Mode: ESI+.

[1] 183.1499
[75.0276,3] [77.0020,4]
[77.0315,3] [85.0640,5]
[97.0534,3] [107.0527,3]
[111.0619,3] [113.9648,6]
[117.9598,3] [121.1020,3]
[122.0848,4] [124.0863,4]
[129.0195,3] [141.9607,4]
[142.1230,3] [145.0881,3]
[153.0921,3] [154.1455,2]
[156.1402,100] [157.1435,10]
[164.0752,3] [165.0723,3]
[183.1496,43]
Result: Composition C10H19N2O+; not identified further. A better scan would help confirm this. Some main peaks are unassigned, so the spectrum may be mixed. Observed at 3.0 min.

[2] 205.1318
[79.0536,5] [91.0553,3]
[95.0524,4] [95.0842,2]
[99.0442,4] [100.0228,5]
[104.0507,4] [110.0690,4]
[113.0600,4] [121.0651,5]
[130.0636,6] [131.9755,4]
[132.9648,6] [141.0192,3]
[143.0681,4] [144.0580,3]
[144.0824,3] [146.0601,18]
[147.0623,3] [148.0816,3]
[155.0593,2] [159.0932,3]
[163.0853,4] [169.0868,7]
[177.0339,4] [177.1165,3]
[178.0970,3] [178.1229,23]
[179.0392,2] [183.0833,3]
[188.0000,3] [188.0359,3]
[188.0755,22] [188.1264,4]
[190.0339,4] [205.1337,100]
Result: Neutral losses: C3H6 to 163.0853. By mass alone: 79.0536 C6H7+. Observed at 3.0 min.

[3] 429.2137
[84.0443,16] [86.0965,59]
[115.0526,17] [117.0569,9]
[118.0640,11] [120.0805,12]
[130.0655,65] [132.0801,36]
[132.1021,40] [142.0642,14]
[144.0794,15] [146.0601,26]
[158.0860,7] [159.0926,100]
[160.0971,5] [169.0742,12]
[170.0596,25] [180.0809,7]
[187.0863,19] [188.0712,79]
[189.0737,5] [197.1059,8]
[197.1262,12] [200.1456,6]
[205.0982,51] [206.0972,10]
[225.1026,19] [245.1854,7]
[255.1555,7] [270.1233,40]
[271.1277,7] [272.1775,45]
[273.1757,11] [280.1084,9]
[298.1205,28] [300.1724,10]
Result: Likely formula C22H28N4O5 ([M+H]+, ion C22H29N4O5+). Estimated probability 0.84. Observed at 2.9 min.
Fragment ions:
- 84.0443: C4H6NO+
- 86.0965: C5H12N+
- 120.0805: C8H10N+
- 130.0655: C9H8N+
- 132.0801: C9H10N+
- 132.1021: C6H14NO2+
- 146.0601: C9H8NO+
- 159.0926: C10H11N2+
- 169.0742: C8H11NO3+•
- 170.0596: C11H8NO+
- 180.0809: C13H10N+
- 187.0863: C11H11N2O+
- 188.0712: C11H10NO2+
- 205.0982: C11H13N2O2+
- 206.0972: C15H12N+
- 225.1026: C14H13N2O+
- 270.1233: C15H16N3O2+
- 280.1084: C16H14N3O2+

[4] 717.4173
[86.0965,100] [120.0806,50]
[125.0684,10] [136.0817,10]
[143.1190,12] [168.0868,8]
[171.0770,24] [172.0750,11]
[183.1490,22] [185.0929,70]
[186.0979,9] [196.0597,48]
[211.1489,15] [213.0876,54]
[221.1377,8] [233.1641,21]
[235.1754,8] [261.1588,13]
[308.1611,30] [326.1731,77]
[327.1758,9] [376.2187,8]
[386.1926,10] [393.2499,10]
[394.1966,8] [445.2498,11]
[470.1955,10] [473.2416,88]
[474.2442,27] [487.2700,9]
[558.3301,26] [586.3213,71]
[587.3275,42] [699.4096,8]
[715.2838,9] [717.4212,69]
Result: Likely formula C36H56N6O9 ([M+H]+, ion C36H57N6O9+). Estimated probability 0.77. Observed at 3.0 min.
Fragment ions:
- 86.0965: C5H12N+
- 120.0806: C8H10N+
- 143.1190: C7H15N2O+
- 168.0868: C5H14NO5+
- 171.0770: C7H11N2O3+
- 183.1490: C10H19N2O+
- 185.0929: C8H13N2O3+
- 211.1489: C16H19+
- 308.1611: C15H22N3O4+
- 376.2187: C15H30N5O6+
- 470.1955: C24H28N3O7+
- 473.2416: C24H33N4O6+
- 586.3213: C30H44N5O7+
- 587.3275: C34H43N4O5+
- 699.4096: C36H55N6O8+
- 717.4212: precursor

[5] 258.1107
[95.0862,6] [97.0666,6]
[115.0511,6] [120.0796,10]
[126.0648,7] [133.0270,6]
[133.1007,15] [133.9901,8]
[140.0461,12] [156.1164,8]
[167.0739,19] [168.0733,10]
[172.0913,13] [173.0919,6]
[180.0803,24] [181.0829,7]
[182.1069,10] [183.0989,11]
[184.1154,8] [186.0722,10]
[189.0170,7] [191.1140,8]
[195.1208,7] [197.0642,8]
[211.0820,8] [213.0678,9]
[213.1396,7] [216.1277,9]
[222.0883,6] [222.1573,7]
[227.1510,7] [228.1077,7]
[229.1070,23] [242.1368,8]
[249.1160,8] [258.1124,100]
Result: Tentative composition C13H17NNaO3+. Another ion of the same compound would help confirm this. Observed at 3.0 min.

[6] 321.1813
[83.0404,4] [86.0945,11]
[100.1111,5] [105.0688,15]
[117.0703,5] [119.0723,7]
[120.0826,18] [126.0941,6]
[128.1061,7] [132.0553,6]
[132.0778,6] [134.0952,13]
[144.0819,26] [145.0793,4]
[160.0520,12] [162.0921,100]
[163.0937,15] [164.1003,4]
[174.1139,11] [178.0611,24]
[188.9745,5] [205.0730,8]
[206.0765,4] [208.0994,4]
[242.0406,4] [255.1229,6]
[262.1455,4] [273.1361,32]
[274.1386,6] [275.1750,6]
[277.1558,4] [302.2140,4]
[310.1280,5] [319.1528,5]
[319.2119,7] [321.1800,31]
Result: Likely formula C17H24N2O4 ([M+H]+, ion C17H25N2O4+). A better scan would help confirm this. Estimated probability 0.80. Observed at 2.9 min.
Fragment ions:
- 117.0703: C9H9+
- 144.0819: C10H10N+
- 160.0520: C10H8O2+•
- 162.0921: C10H12NO+
- 273.1361: C16H19NO3+•
- 275.1750: C16H23N2O2+
- 321.1800: precursor

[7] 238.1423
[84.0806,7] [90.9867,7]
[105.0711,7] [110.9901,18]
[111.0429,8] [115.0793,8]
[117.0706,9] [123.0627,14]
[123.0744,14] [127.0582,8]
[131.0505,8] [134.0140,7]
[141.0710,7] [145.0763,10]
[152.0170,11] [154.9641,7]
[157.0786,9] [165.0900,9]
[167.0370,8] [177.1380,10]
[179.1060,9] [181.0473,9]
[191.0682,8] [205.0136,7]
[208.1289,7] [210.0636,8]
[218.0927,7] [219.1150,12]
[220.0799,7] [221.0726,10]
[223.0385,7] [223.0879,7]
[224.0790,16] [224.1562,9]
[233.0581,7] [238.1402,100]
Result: Composition C11H21NNaO3+; not identified further. Another ion of the same compound would help confirm this. Observed at 3.0 min.

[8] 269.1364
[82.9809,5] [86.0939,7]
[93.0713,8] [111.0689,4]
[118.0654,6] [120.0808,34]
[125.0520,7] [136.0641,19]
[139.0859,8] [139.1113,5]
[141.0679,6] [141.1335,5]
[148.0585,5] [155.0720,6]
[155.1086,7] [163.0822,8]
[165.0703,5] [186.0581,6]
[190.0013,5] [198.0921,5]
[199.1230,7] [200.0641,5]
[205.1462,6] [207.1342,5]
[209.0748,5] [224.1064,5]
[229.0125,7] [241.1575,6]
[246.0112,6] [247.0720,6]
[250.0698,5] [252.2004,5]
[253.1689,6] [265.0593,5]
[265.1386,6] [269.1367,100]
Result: By mass alone: 120.0808 C8H10N+, 118.0654 C8H8N+. Commonly read as 120.0808 (phenylalanine immonium), though other structures fit. Observed at 3.0 min.

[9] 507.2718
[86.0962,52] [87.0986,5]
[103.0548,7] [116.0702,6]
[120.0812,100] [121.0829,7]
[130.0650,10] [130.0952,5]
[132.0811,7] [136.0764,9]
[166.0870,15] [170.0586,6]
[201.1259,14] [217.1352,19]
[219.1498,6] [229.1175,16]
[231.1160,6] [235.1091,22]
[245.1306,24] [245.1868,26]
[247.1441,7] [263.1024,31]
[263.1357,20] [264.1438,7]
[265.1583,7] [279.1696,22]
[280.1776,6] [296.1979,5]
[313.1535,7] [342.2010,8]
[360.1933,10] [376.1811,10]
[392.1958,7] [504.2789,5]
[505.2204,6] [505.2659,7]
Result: By mass alone: 136.0764 C8H10NO+, 132.0811 C9H10N+, 130.0650 C9H8N+, 120.0812 C8H10N+, 116.0702 C5H10NO2+, 103.0548 C8H7+, 86.0962 C5H12N+. Commonly read as 120.0812 (phenylalanine immonium), 86.0962 (leucine or isoleucine immonium), though other structures fit. Observed at 2.9 min.

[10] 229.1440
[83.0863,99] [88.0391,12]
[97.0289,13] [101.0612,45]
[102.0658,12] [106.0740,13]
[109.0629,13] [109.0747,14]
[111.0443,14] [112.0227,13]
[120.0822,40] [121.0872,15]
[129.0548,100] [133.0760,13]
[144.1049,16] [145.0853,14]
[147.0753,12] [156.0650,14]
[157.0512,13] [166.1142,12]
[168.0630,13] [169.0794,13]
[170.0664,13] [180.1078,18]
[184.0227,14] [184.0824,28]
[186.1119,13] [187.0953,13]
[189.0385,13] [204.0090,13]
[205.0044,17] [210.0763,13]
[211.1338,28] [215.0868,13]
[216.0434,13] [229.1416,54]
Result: Neutral losses: H2O to 211.1338, C6H10O4 to 83.0863. By mass alone: 133.0760 C8H9N2+, 97.0289 C5H5O2+, 83.0863 C6H11+. Observed at 2.9 min.

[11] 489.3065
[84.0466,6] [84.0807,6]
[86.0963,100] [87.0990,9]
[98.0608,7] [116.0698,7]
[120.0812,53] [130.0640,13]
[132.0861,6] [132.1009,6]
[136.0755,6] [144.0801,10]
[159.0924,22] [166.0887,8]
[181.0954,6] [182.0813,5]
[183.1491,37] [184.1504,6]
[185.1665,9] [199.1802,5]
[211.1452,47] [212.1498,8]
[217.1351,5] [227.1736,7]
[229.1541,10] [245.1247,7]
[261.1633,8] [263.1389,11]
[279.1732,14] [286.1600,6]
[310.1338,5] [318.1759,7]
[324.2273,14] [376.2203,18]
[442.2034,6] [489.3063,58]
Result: Likely formula C26H40N4O5 ([M+H]+, ion C26H41N4O5+). Estimated probability 0.90. Observed at 2.9 min.
Fragment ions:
- 84.0807: C5H10N+
- 86.0963: C5H12N+
- 98.0608: C5H8NO+
- 120.0812: C8H10N+
- 136.0755: C8H10NO+
- 144.0801: C10H10N+
- 159.0924: C10H11N2+
- 182.0813: C9H12NO3+
- 183.1491: C10H19N2O+
- 199.1802: C11H23N2O+
- 211.1452: C11H19N2O2+
- 217.1351: C13H17N2O+
- 229.1541: C11H21N2O3+
- 245.1247: C9H17N4O4+
- 261.1633: C20H21+
- 263.1389: C14H19N2O3+
- 324.2273: C17H30N3O3+
- 489.3063: precursor

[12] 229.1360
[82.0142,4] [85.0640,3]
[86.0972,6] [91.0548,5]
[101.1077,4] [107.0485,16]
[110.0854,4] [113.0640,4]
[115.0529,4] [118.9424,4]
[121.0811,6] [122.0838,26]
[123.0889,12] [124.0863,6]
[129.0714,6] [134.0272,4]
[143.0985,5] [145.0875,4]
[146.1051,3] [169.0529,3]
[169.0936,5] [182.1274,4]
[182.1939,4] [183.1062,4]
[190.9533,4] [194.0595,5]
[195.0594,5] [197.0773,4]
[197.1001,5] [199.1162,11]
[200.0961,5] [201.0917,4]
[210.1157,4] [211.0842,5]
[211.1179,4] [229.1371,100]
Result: By mass alone: 101.1077 C5H13N2+, 91.0548 C7H7+, 86.0972 C5H12N+. Commonly read as 91.0548 (benzyl or tropylium), 86.0972 (leucine or isoleucine immonium), though other structures fit. Observed at 3.0 min.

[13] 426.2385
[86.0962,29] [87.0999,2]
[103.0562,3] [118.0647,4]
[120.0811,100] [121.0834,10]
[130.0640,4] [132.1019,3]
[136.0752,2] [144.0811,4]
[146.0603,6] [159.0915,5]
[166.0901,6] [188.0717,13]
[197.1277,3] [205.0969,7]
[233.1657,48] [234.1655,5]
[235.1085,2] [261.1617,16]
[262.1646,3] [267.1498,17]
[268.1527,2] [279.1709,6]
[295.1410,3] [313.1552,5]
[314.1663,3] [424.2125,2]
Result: [M+H]+ of C24H31N3O4; a weak lead is Leu-Phe-Phe, CC(C)CC(N)C(=O)NC(Cc1ccccc1)C(=O)NC(Cc1ccccc1)C(=O)O or something close to it. Likely class: Polypeptides. Estimated probability 0.52. Observed at 2.9 min.
Ranked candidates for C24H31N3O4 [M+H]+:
- Phe-Leu-Phe, CC(C)CC(NC(=O)C(N)Cc1ccccc1)C(=O)NC(Cc1ccccc1)C(=O)O 0.25
- Leu-Phe-Phe, CC(C)CC(N)C(=O)NC(Cc1ccccc1)C(=O)NC(Cc1ccccc1)C(=O)O 0.14
- Phe-Phe-Leu, CC(C)CC(NC(=O)C(Cc1ccccc1)NC(=O)C(N)Cc1ccccc1)C(=O)O 0.04
- Phe-Ile-Phe, CCC(C)C(NC(=O)C(N)Cc1ccccc1)C(=O)NC(Cc1ccccc1)C(=O)O 0.03
- something else 0.54
Fragment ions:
- 86.0962: C5H12N+
- 120.0811: C8H10N+
- 146.0603: C9H8NO+
- 159.0915: C10H11N2+
- 188.0717: C11H10NO2+
- 205.0969: C11H13N2O2+
- 233.1657: C14H21N2O+
- 261.1617: C15H21N2O2+
- 267.1498: C17H19N2O+
- 279.1709: C15H23N2O3+
- 313.1552: C18H21N2O3+

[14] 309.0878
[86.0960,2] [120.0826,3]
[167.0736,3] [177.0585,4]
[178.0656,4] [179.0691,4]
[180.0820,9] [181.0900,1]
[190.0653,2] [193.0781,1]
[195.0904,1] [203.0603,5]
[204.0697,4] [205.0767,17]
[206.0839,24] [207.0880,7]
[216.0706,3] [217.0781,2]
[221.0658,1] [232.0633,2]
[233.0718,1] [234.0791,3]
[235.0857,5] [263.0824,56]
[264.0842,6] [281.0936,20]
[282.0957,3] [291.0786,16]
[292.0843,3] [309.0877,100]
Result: Tentatively Flazin, O=C(O)c1cc2c([nH]c3ccccc32)c(-c2ccc(CO)o2)n1 (C17H12N2O4, [M+H]+). Estimated probability 0.52. Observed at 3.0 min.
Ranked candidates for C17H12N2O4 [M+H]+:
- Flazin, O=C(O)c1cc2c([nH]c3ccccc32)c(-c2ccc(CO)o2)n1 0.52
- O=C1c2ncccc2-c2[nH]c(=O)c3cc(CO)c(CO)cc3c21 0.03
- something else 0.45
Fragment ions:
- 178.0656: C13H8N+
- 180.0820: C13H10N+
- 205.0767: C14H9N2+
- 206.0839: C14H10N2+•
- 235.0857: C15H11N2O+
- 263.0824: C16H11N2O2+
- 281.0936: C16H13N2O3+
- 291.0786: C17H11N2O3+
- 309.0877: precursor

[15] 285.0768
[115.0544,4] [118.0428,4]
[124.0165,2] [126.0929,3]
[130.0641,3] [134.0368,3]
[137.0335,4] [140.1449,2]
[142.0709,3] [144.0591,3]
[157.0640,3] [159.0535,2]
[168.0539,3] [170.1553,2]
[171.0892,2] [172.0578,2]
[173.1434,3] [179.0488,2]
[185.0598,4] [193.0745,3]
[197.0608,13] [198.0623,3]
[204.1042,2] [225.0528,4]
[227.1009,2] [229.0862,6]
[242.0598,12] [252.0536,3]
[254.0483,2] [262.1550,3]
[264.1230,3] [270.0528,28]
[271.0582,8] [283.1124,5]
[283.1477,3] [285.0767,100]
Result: Likely formula C16H12O5 ([M+H]+, ion C16H13O5+). Observed at 3.0 min.

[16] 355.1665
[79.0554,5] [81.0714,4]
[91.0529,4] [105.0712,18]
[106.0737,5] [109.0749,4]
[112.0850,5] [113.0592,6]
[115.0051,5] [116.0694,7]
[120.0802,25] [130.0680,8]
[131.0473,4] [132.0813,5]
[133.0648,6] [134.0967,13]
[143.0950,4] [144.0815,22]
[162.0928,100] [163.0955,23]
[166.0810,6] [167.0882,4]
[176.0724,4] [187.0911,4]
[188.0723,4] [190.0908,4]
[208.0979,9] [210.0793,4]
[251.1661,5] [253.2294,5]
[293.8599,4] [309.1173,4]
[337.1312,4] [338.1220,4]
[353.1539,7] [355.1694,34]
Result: Likely formula C20H22N2O4 ([M+H]+, ion C20H23N2O4+). Observed at 3.0 min.

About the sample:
Organism: Eggerthella lenta
Acquired on: maXis
Preparation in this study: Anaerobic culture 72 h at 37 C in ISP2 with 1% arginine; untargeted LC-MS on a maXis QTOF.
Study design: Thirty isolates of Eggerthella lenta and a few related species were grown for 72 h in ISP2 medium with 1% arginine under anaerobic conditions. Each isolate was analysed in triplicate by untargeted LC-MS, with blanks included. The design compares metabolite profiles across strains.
Strain: DSM2243UCSF
Method: maXis
Medium: ISP2 with 1% arginine
Time: 72 h
Setting: anaerobic, 37 C
Project: UCSF E lenta cultures of 30 isolates
Accession: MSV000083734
